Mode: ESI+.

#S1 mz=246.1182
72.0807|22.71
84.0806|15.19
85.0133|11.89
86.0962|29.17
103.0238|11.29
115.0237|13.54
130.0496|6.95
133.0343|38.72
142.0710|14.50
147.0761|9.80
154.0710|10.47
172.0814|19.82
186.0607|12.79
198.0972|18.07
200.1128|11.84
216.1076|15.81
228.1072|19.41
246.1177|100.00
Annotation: Losses from the precursor: H2O to 228.1072, CH2O to 216.1076, CH2O2 to 200.1128. By mass alone: 147.0761 C5H11N2O3+. Elutes at 0.3 min.

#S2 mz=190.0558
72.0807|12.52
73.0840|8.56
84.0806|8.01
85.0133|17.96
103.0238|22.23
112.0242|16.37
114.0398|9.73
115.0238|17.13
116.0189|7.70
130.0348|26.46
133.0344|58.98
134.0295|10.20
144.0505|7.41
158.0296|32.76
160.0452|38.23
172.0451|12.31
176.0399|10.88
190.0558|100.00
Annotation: Losses from the precursor: CH2O to 160.0452, CH4O to 158.0296, C2H4O2 to 130.0348, C2H5NO2 to 115.0238. Elutes at 0.3 min.

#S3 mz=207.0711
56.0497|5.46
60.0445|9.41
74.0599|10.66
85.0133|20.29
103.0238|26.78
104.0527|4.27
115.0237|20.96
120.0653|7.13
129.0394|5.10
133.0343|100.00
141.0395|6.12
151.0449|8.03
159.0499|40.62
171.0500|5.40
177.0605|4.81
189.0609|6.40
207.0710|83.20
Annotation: No annotation. Elutes at 0.3 min.

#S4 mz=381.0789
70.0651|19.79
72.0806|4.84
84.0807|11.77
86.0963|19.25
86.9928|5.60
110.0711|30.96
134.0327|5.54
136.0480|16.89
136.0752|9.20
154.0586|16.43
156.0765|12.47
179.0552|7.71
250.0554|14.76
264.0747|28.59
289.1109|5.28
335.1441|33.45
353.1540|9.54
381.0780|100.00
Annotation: By mass alone: 156.0765 C6H10N3O2+, 110.0711 C5H8N3+, 86.0963 C5H12N+, 84.0807 C5H10N+, 70.0651 C4H8N+. Elutes at 0.3 min.

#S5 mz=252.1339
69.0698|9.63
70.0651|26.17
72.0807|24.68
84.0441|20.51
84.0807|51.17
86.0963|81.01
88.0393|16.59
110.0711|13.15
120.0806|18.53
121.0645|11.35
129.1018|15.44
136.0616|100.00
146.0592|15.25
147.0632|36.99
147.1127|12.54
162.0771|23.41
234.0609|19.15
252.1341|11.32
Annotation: By mass alone: 86.0963 C5H12N+, 84.0807 C5H10N+, 84.0441 C4H6NO+, 72.0807 C4H10N+, 70.0651 C4H8N+. Elutes at 1.7 min.

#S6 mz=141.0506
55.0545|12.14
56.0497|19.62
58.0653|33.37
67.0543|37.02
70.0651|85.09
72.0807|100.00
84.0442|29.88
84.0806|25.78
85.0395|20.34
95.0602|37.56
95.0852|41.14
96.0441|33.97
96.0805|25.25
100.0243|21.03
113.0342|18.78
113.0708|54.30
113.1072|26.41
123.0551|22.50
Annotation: By mass alone: 55.0545 C4H7+. Elutes at 2.0 min.

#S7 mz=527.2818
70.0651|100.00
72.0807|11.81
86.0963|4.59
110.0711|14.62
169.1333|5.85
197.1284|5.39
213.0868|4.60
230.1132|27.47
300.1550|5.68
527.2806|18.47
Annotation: Best ion formula, uncertain: C23H39N6O8+. Elutes at 2.1 min.
Ranked candidates for C23H38N6O8 [M+H]+: CC(C)C(NC(=O)C1CCCN1C(=O)C(N)C(C)O)C(=O)NC(CC(N)=O)C(=O)N1CCCC1C(=O)O (20%); not listed (80%)

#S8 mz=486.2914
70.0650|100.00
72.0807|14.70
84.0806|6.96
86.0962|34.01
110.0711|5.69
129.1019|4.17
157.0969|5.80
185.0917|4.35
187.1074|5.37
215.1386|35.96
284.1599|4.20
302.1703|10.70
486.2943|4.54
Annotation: Peaks explained: 215.1386 C10H19N2O3+, 86.0962 C5H12N+, 70.0650 C4H8N+. Likely formula C22H39N5O7 ([M+H]+, ion C22H40N5O7+). Elutes at 2.3 min.

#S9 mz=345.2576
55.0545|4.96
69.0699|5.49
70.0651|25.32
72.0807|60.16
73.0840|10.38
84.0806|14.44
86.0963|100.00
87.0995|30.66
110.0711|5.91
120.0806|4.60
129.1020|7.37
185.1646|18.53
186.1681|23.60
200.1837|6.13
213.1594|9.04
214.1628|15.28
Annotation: Best ion formula, uncertain: C17H34N3O4+. The selected precursor is its M+1 isotope peak. Elutes at 2.3 min.

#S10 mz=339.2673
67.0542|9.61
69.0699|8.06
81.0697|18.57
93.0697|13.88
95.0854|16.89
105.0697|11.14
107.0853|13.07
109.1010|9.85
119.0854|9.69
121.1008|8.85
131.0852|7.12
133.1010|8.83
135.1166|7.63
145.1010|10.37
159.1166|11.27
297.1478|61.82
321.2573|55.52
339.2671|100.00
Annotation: Fragments: 321.2573 C24H33+, 95.0854 C7H11+, 81.0697 C6H9+. Best ion formula, uncertain: C24H35O+. Elutes at 2.9 min.

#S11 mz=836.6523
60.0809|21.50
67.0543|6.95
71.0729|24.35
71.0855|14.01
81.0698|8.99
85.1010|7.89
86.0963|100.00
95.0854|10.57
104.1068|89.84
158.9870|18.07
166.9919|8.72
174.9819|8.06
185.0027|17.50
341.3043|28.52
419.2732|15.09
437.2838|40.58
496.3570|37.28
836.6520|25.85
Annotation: By mass alone: 104.1068 C5H14NO+, 95.0854 C7H11+, 86.0963 C5H12N+, 71.0855 C5H11+, 60.0809 C3H10N+. Elutes at 3.5 min.

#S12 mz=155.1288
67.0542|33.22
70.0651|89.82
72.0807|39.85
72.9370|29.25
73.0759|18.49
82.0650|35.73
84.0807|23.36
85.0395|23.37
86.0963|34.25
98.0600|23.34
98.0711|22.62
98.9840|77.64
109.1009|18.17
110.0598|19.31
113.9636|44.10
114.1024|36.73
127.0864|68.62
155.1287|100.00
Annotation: Assigned ions: 114.1024 C5H12N3+, 86.0963 C5H12N+, 82.0650 C5H8N+, 72.0807 C4H10N+, 70.0651 C4H8N+, 67.0542 C5H7+. Best ion formula, uncertain: C7H15N4+. Elutes at 3.5 min.

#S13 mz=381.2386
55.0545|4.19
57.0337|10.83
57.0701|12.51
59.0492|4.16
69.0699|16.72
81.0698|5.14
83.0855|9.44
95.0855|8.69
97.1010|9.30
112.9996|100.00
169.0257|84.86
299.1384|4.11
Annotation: Formula candidates: C18H38O6P+, score 0.15. By mass alone: 97.1010 C7H13+, 83.0855 C6H11+, 69.0699 C5H9+, 57.0701 C4H9+, 57.0337 C3H5O+. Elutes at 4.2 min.

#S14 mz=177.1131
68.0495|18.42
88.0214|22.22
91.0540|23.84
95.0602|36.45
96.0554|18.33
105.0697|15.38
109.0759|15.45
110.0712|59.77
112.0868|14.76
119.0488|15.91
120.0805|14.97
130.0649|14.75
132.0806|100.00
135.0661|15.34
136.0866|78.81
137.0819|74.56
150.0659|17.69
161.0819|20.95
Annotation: Best ion formula, uncertain: C9H13N4+. Elutes at 4.5 min.

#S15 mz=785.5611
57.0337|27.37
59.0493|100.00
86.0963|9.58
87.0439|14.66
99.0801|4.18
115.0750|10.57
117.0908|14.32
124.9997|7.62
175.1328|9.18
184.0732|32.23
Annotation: By mass alone: 117.0908 C6H13O2+, 115.0750 C6H11O2+, 87.0439 C4H7O2+, 59.0493 C3H7O+, 57.0337 C3H5O+. Elutes at 4.7 min.

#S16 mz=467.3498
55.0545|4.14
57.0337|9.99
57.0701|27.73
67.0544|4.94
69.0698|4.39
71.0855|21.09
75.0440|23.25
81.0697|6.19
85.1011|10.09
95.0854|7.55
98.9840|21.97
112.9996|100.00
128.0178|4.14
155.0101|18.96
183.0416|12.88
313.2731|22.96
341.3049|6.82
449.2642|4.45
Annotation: Peaks explained: 112.9996 CH6O4P+, 57.0701 C4H9+. Likely formula C24H51O6P ([M+H]+, ion C24H52O6P+). Elutes at 5.6 min.
Ranked candidates for C24H51O6P [M+H]+: CCCCCCCCCCCCCCCCCCCCOCC(O)COP(=O)(O)OC (in silico) (16%); COP(=O)(O)OCC(O)COCCC(C)CCCC(C)CCCC(C)CCCC(C)C (in silico) (6%); not listed (78%)

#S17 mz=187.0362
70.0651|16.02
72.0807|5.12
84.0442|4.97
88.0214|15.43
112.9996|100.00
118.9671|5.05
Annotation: By mass alone: 70.0651 C4H8N+. Elutes at 5.6 min.

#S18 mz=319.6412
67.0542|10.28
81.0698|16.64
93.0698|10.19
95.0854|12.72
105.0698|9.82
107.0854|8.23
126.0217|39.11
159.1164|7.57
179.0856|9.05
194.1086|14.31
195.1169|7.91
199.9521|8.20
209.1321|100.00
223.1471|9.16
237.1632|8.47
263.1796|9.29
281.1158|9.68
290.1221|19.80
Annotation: By mass alone: 105.0698 C8H9+, 95.0854 C7H11+, 93.0698 C7H9+, 81.0698 C6H9+, 67.0542 C5H7+. Elutes at 5.7 min.

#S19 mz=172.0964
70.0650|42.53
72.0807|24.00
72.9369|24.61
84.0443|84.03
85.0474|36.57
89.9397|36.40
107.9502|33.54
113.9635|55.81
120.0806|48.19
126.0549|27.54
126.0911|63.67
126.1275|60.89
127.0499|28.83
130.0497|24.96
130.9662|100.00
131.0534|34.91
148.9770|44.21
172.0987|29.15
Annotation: Main product ions: 126.0911 C7H12NO+, 84.0443 C4H6NO+. Likely formula C8H13NO3 ([M+H]+, ion C8H14NO3+). Elutes at 6.0 min.

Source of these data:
Source: Mus musculus
Instrument: Q Exactive
Preparation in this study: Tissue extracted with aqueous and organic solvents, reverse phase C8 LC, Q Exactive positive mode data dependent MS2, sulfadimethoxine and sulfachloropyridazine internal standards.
Sample metadata: time: 89 days post infection; material: small intestine contents; method: C8 reverse phase, positive mode, Q Exactive ddMS2; treatment: uninfected control
Title: Mice GIMap Small-Intestine Positive
MassIVE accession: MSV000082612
